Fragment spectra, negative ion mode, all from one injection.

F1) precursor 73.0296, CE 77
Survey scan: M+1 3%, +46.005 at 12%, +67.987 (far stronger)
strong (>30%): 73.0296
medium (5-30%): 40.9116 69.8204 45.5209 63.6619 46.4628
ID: Tentative composition C3H5O2-. A better scan would help confirm this. It comes off at 11.2 min.

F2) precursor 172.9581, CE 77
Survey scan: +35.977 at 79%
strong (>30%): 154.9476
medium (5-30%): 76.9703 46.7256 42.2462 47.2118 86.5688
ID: Tentative composition C2H5O5S2-. A better scan would help confirm this. It comes off at 11.2 min.
Peak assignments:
- 76.9703 CHO2S-
- 154.9476 C2H3O4S2-

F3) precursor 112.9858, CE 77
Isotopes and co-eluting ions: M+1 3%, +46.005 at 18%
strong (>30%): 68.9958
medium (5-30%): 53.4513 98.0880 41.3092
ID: [M-H]- of C2HF3O2, probably Trifluoroacetic acid, O=C(O)C(F)(F)F. Class: Carboxylic acids and derivatives. A better scan would help confirm this. It comes off at 11.2 min.
Peak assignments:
- 68.9958 CF3-
Structure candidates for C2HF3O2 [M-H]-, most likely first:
- Trifluoroacetic acid, O=C(O)C(F)(F)F: 0.77
- something else: 0.23

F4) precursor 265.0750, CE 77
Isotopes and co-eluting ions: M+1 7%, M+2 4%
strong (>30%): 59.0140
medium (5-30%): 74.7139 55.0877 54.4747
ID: The ion is C10H17O6S-. A better scan would help confirm this. It comes off at 11.2 min.
Peak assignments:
- 59.0140 C2H3O2-

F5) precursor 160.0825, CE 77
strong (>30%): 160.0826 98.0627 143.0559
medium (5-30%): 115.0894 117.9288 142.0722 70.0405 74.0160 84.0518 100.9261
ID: Precursor loses NH3 to 143.0559, H2O to 142.0722. It comes off at 11.2 min.

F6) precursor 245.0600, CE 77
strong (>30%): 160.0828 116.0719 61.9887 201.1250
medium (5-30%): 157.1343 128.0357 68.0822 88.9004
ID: No annotation. The spectrum may be mixed. It comes off at 11.2 min.

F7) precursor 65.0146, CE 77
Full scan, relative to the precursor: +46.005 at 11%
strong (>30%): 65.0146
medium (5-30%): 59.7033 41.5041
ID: Tentative composition C3HN2-. A better scan would help confirm this. It comes off at 11.2 min.

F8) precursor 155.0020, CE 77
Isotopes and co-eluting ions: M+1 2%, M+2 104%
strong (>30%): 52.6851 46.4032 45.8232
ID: Tentative composition C3H7O5S-. A better scan would help confirm this. It comes off at 11.2 min.

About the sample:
Acquired on: Thermo Orbitrap Exploris 240
Sample: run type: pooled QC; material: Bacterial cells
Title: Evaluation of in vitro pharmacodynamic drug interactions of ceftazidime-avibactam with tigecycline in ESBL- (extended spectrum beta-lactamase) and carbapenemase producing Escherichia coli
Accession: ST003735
